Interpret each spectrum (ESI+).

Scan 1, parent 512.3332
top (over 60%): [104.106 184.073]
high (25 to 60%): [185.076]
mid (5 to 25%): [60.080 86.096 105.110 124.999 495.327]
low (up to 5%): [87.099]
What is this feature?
A weak lead: LPC 16:0;O, C24H50NO8P, [M+H]+. Confidence 0.98. Retention time: 12.6 min.
Fragment ions: 60.080 C3H10N+; 86.096 C5H12N+; 104.106 C5H14NO+; 124.999 C2H6O4P+; 184.073 C5H15NO4P+

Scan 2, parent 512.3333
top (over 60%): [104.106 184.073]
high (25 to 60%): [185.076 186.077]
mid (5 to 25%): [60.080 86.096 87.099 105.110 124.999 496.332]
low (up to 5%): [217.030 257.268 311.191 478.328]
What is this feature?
A weak lead: LPC 16:0;O, C24H50NO8P, [M+H]+. Confidence 0.95. Retention time: 12.6 min.
Fragment ions: 60.080 C3H10N+; 86.096 C5H12N+; 104.106 C5H14NO+; 124.999 C2H6O4P+; 184.073 C5H15NO4P+

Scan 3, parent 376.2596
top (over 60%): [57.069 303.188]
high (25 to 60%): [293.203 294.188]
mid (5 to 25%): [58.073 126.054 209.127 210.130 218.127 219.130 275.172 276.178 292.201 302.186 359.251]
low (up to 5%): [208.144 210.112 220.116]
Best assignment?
[M+H]+ of C21H33N3O3; best candidate, uncertain: CC(C)(C)C(=O)Nc1cc(NC(=O)C(C)(C)C)cc(NC(=O)C(C)(C)C)c1. Some main peaks are unassigned, so the spectrum may be mixed. Retention time: 12.6 min.

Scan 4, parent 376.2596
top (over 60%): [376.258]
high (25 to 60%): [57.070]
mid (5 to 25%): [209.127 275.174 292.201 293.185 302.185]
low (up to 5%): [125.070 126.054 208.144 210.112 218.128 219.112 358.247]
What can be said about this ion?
[M+H]+ of C21H33N3O3, probably CC(C)(C)C(=O)Nc1cc(NC(=O)C(C)(C)C)cc(NC(=O)C(C)(C)C)c1. Class: Benzene and substituted derivatives. Confidence 0.75. Retention time: 12.6 min.
Candidates for C21H33N3O3 [M+H]+, with the chance of each: CC(C)(C)C(=O)Nc1cc(NC(=O)C(C)(C)C)cc(NC(=O)C(C)(C)C)c1: 0.75; other: 0.25
Fragment ions: 57.070 C4H9+; 125.070 C6H9N2O+; 126.054 C6H8NO2+; 209.127 C11H17N2O2+; 210.112 C11H16NO3+; 218.128 C12H16N3O+; 219.112 C12H15N2O2+; 275.174 C16H23N2O2+; 292.201 C16H26N3O2+ loss of C5H8O; 293.185 C16H25N2O3+ loss of C5H9N; 302.185 C17H24N3O2+ loss of C4H10O; 358.247 C21H32N3O2+ loss of H2O; 376.258 C21H34N3O3+ (precursor)

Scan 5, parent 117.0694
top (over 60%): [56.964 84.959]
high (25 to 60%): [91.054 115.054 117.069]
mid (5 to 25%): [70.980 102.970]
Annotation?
The ion is C9H9+. May be an in-source fragment. Some main peaks are unassigned, so the spectrum may be mixed. Retention time: 12.6 min.

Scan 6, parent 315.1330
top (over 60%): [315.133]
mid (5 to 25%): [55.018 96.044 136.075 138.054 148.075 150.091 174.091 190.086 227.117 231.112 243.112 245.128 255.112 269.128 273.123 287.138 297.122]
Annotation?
Ion C17H19N2O4+, likely [M+H]+ of C17H18N2O4; structure open. Confidence 0.76. Retention time: 12.5 min.
Fragment ions: 55.018 C3H3O+; 96.044 C5H6NO+; 136.075 C8H10NO+; 138.054 C7H8NO2+; 148.075 C9H10NO+; 150.091 C9H12NO+; 174.091 C11H12NO+; 190.086 C11H12NO2+; 227.117 C14H15N2O+ loss of C3H4O3; 231.112 C13H15N2O2+ loss of C4H4O2; 243.112 C14H15N2O2+ loss of C3H4O2; 245.128 C14H17N2O2+ loss of C3H2O2; 269.128 C16H17N2O2+ loss of CH2O2; 315.133 C17H19N2O4+ (precursor)

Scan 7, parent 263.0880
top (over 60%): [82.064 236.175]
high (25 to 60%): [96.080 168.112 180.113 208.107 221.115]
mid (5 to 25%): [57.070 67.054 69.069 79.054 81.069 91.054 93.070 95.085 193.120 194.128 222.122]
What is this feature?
The ion is C12H16NaO5+. A better scan would help confirm this. Some main peaks are unassigned, so the spectrum may be mixed. Retention time: 12.6 min.

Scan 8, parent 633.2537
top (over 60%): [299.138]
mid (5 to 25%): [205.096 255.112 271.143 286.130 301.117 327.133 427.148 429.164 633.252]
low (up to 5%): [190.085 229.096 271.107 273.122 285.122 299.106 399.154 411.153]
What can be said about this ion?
Ion formula probably C33H37N4O9+. Confidence 0.66. Retention time: 12.5 min.
Fragment ions: 190.085 C11H12NO2+; 205.096 C11H13N2O2+; 255.112 C15H15N2O2+; 271.143 C16H19N2O2+; 273.122 C15H17N2O3+; 285.122 C16H17N2O3+; 299.138 C17H19N2O3+; 301.117 C16H17N2O4+; 327.133 C18H19N2O4+; 427.148 C22H23N2O7+; 429.164 C22H25N2O7+; 633.252 C33H37N4O9+ (precursor)

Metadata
Source: Homo sapiens
Mass spectrometer: Orbitrap Fusion Lumos
Method: C18 HSS T3, positive mode
Material: plasma (NIST RM 8231 suite)
Group: suite 2 material C
Extract: cold ethanol protein precipitation
Data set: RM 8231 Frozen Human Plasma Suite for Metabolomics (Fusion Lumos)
